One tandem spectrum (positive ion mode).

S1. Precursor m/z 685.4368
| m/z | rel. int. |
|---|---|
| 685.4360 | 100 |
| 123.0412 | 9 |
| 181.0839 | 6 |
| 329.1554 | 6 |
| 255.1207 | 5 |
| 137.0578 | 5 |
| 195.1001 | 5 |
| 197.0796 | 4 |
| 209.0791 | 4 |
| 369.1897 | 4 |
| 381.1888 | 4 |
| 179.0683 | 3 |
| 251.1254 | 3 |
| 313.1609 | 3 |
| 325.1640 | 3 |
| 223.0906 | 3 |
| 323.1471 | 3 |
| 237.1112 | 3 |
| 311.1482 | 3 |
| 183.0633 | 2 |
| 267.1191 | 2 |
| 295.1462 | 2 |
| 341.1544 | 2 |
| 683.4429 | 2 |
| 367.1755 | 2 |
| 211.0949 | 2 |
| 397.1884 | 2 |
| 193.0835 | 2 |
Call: Best ion formula, uncertain: C42H63NaO4P+. This ion alone may not settle the call. Eluted at 655 s.

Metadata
Species: Ceratotherium simum simum
MS platform: maXis
Preparation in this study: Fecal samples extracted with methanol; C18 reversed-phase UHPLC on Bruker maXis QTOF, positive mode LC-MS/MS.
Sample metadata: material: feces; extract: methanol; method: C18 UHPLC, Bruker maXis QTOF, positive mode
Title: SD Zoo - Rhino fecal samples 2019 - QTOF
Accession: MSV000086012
